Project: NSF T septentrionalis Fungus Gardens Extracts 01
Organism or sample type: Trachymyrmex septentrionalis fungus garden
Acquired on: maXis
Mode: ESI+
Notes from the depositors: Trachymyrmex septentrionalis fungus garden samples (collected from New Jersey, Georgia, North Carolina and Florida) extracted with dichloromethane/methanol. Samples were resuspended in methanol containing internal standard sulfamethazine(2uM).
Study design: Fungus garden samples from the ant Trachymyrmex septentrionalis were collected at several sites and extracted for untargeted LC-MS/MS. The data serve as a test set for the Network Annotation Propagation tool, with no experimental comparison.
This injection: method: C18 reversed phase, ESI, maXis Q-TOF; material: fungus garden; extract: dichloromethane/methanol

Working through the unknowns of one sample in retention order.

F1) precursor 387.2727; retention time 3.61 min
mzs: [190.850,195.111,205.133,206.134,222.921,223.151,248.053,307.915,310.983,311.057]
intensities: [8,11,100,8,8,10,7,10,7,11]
assignment: [null,"C8H16N2NaO2+","C12H17N2O+",null,null,null,null,null,null,null]
Annotation: The ion is C20H36N4NaO2+. This scan alone may not settle the call. (p = 0.96)

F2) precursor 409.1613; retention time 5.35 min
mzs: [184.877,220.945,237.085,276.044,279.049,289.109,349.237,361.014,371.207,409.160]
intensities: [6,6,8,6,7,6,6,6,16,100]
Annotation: Best ion formula, uncertain: C22H26NaO6+. This scan alone may not settle the call.

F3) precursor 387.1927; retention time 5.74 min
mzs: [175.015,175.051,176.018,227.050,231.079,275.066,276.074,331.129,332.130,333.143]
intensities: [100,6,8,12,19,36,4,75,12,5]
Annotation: Best ion formula, uncertain: C21H27N2O5+. This scan alone may not settle the call.

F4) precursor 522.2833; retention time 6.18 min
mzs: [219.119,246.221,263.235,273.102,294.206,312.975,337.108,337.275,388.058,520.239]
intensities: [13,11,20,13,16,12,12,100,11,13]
assignment: [null,"C17H28N+",null,null,"C17H28NO3+",null,null,"C21H37O3+",null,null]
Annotation: Likely the lipid LPS 18:2 (C24H44NO9P, [M+H]+). (p = 0.71)

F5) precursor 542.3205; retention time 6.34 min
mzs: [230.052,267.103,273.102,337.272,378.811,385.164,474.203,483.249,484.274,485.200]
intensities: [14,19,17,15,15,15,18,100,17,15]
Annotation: Best ion formula, uncertain: C26H50NNaO7P+. This scan alone may not settle the call.

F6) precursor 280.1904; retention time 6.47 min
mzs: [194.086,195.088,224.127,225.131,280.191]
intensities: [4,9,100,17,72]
assignment: [null,null,"C12H18NO3+ (C4H8 lost)",null,"C16H26NO3+ (precursor)"]
Annotation: Ion C16H26NO3+, likely [M+H]+ of C16H25NO3; structure open. This scan alone may not settle the call. (p = 0.72)

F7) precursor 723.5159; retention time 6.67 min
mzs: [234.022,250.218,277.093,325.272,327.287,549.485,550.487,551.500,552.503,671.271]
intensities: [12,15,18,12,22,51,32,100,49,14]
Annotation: Best ion formula, uncertain: C38H76O10P+.

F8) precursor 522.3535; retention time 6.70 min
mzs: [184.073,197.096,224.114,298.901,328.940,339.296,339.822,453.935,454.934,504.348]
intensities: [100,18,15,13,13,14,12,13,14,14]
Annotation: The ion is C26H53NO7P+.

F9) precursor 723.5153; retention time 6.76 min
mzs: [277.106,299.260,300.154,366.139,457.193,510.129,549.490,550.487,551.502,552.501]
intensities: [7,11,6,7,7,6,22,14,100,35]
assignment: ["C15H17O5+",null,null,null,null,null,null,null,"C35H67O4+",null]
Annotation: Best ion formula, uncertain: C38H76O10P+.

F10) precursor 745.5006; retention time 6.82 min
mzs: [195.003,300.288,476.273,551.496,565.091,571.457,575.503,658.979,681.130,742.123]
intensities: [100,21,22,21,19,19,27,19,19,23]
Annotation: The ion is C38H75NaO10P+. This scan alone may not settle the call.

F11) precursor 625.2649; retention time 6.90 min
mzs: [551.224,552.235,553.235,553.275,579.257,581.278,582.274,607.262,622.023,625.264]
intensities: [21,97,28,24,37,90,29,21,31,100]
assignment: [null,"C34H34NO6+ (CH3N3O lost)","C33H33N2O6+ (C2H4N2O lost)",null,"C34H35N4O5+ (CH2O2 lost)","C34H37N4O5+ (CO2 lost)",null,null,null,"C35H37N4O7+ (precursor)"]
Annotation: Ion C35H37N4O7+, likely [M+H]+ of C35H36N4O7; structure open. Likely class: Tetrapyrroles and derivatives. (p = 0.72).
Possible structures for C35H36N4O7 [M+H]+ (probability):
C=CC1=C(C)C2=NC1=Cc1[nH]c(c(CC)c1C(=O)O)Cc1[nH]c3c(c1C)C(=O)C(C(=O)OC)C3=C1NC(=C2)C(C)C1CCC(=O)O (in silico) 0.11
C=Cc1c2[nH]c(c1C(=O)O)C(O)=c1[nH]c(c(CCC(=O)O)c1C)=Cc1[nH]c(c(C)c1CCC(=O)OC)C=c1[nH]c(c(C)c1C=C)=C2 (in silico) 0.03
C=CC1=C(C)C2=NC1=Cc1[nH]c(c(CC(=O)O)c1C)Cc1[nH]c3c(c1C)C(=O)C(C(=O)OC)C3=C1NC(=C2)C(C)C1CCC(=O)O (in silico) 0.03
not listed 0.83

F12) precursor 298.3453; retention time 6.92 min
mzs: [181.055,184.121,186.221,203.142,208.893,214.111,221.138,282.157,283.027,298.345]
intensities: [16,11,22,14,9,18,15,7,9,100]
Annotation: Best ion formula, uncertain: C20H44N+. This scan alone may not settle the call.

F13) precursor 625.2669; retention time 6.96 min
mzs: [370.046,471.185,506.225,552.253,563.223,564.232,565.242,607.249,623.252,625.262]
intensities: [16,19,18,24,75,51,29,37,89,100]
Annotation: Best ion formula, uncertain: C35H37N4O7+. This scan alone may not settle the call.

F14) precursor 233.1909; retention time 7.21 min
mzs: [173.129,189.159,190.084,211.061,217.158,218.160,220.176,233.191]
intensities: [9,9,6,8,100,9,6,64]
assignment: [null,null,null,null,"C15H21O+ (CH4 lost)",null,null,"C16H25O+ (precursor)"]
Annotation: The ion is C16H25O+. This scan alone may not settle the call. (p = 0.92)

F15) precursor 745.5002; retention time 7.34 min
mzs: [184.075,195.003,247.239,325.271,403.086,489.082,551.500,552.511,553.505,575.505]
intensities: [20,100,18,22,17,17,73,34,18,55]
assignment: [null,"C3H9NaO6P+",null,"C18H38NaO3+",null,null,"C33H68NaO4+",null,null,"C37H67O4+"]
Annotation: Best ion formula, uncertain: C38H75NaO10P+.

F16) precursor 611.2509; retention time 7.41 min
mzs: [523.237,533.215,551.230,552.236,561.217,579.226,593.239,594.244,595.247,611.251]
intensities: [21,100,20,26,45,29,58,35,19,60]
assignment: ["C33H33NO5+•","C29H31N3O7+•","C32H31N4O5+ (C2H4O2 lost)",null,null,null,"C34H33N4O6+ (H2O lost)","C34H34N4O6+•",null,null]
Annotation: Best ion formula, uncertain: C34H35N4O7+. Likely class: Tetrapyrroles and derivatives. (p = 0.59).
Possible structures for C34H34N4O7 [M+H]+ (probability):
C=Cc1c(C)c2cc3[nH]c(cc4nc(cc5nc(cc1[nH]2)C(C(O)O)=C5CCC(=O)O)C(CCC(=O)O)=C4C)c(CO)c3C=C 0.09
C=CC1=C(CO)c2cc3[nH]c(cc4nc(cc5[nH]c(cc1n2)c(C)c5C=C)C(C(O)O)=C4CCC(=O)O)c(CCC(=O)O)c3C 0.06
not listed 0.85

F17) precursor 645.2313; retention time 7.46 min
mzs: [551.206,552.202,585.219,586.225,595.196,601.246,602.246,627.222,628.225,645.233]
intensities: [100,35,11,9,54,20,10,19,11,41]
assignment: [null,"C33H30NO7+ (C2H4N3Na lost)",null,null,null,null,null,"C35H32N4NaO6+ (H2O lost)",null,"C35H34N4NaO7+ (precursor)"]
Annotation: Best ion formula, uncertain: C35H34N4NaO7+. Another ion of the same compound would help confirm this. (p = 0.80)

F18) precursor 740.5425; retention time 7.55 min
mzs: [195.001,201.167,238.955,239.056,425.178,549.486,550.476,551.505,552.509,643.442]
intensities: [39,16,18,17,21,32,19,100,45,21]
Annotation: Best ion formula, uncertain: C38H79NO10P+.

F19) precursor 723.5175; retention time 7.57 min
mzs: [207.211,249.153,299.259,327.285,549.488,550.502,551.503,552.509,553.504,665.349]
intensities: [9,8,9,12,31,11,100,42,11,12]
assignment: ["C15H27+",null,"C18H35O3+",null,"C35H65O4+",null,"C35H67O4+",null,null,null]
Annotation: Ion C38H76O10P+, likely [M+H]+ of C38H75O10P; structure open. Likely class: Glycerophospholipids. (p = 0.90)

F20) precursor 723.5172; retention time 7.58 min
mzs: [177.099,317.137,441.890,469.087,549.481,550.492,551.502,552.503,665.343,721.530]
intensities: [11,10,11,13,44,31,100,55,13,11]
assignment: [null,"C18H21O5+",null,null,null,null,"C35H67O4+",null,null,null]
Annotation: Best ion formula, uncertain: C38H76O10P+.

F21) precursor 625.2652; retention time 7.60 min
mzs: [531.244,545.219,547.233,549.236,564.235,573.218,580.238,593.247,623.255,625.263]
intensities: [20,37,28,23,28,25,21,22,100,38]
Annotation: Best ion formula, uncertain: C35H37N4O7+.

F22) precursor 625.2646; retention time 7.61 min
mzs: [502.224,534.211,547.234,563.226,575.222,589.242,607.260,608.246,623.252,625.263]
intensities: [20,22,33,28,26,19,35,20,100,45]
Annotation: The ion is C35H37N4O7+.

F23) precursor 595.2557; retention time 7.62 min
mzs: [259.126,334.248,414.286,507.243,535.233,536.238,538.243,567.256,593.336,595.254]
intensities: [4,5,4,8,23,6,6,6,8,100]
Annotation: Best ion formula, uncertain: C34H35N4O6+. This scan alone may not settle the call.

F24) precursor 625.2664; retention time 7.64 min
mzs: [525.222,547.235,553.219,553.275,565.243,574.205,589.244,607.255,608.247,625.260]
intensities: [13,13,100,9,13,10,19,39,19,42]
assignment: [null,"C33H31N4O4+ (C2H6O3 lost)","C32H31N3O6+•",null,"C33H33N4O5+ (C2H4O2 lost)",null,"C35H33N4O5+ (2 H2O lost)","C35H35N4O6+ (H2O lost)",null,"C35H37N4O7+ (precursor)"]
Annotation: Best ion formula, uncertain: C35H37N4O7+. Likely class: Tetrapyrroles and derivatives. (p = 0.81)

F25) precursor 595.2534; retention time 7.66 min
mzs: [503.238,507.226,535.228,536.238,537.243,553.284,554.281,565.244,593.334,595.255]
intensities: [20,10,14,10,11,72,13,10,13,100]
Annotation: Best ion formula, uncertain: C34H35N4O6+. This scan alone may not settle the call.

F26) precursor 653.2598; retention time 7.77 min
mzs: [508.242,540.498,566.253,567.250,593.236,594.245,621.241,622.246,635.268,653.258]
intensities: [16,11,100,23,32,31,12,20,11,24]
assignment: [null,null,"C35H36NO6+ (CHN3O2 lost)","C34H35N2O6+ (C2H2N2O2 lost)","C34H33N4O6+ (C2H4O2 lost)",null,null,null,null,"C36H37N4O8+ (precursor)"]
Annotation: Best ion formula, uncertain: C36H37N4O8+. Another ion of the same compound would help confirm this. (p = 0.58)

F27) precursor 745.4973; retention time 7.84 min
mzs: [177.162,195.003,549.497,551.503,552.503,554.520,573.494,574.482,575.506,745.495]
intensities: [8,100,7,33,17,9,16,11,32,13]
assignment: [null,"C3H9NaO6P+",null,null,null,null,null,null,null,"C38H75NaO10P+ (precursor)"]
Annotation: Ion C38H75NaO10P+, likely [M+Na]+ of C38H75O10P; structure open. Likely class: Glycerophospholipids. (p = 0.97)

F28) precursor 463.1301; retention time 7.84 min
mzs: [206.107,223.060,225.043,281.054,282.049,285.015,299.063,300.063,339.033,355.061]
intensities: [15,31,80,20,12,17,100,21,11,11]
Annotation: No formula scored well. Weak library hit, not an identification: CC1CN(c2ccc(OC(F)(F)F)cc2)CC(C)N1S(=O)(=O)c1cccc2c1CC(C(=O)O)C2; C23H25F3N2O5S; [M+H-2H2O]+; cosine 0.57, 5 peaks.

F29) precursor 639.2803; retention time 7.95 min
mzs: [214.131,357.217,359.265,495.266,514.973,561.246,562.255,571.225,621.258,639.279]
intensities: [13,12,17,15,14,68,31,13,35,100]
assignment: [null,"C21H29N2O3+",null,null,null,"C31H35N3O7+•","C31H36N3O7+ (C5H3N lost)",null,null,"C36H39N4O7+ (precursor)"]
Annotation: Best ion formula, uncertain: C36H39N4O7+. This scan alone may not settle the call. (p = 0.82)

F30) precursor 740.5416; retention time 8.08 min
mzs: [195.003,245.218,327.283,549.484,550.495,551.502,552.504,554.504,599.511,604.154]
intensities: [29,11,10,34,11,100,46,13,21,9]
assignment: [null,null,null,null,"C31H69NO4P+","C35H67O4+",null,null,null,null]
Annotation: Best ion formula, uncertain: C38H79NO10P+. Likely class: Glycerophospholipids. (p = 0.74)

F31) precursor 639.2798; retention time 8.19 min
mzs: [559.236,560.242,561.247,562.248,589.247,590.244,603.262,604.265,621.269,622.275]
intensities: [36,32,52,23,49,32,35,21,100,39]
assignment: ["C34H31N4O4+ (C2H8O3 lost)",null,"C34H33N4O4+ (C2H6O3 lost)",null,"C35H33N4O5+ (CH6O2 lost)",null,"C36H35N4O5+ (2 H2O lost)","C36H36N4O5+•","C36H37N4O6+ (H2O lost)",null]
Annotation: Best ion formula, uncertain: C36H39N4O7+. (p = 0.57).
Possible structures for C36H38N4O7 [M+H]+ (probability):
C=Cc1c2[nH]c(c1C)C=C1NC(=C3c4[nH]c(c(CO)c4C(=O)C3C(=O)OC)C=c3[nH]c(c(C=O)c3CC)=C2)C(CCC(=O)OC)C1C 0.07
CCC1=C(C=O)c2cc3[nH]c(c(C)c4nc(c5c6[nH]c(cc1n2)c(CC)c6C(=O)C5)C(CCC(=O)OC)C4C)c(C(=O)O)c3C(C)O (in silico) 0.05
not listed 0.88

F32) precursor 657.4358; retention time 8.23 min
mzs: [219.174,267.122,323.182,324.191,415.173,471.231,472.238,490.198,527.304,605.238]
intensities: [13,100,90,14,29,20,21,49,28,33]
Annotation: [M+H]+ of C39H60O8; best candidate, uncertain: CC(C)(C)c1cc(CCC(=O)OCC(CO)(CO)COC(=O)CCc2cc(C(C)(C)C)c(O)c(C(C)(C)C)c2)cc(C(C)(C)C)c1O.

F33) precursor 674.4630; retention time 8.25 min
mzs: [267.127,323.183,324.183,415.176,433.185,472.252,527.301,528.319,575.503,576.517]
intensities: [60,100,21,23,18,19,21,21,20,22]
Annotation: Best ion formula, uncertain: C39H64NO8+. This scan alone may not settle the call. Much of the strong signal is not assigned to this ion.

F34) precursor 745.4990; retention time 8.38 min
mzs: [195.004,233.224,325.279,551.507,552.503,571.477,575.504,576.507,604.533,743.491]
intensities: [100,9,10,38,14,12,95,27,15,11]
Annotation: The ion is C38H75NaO10P+.
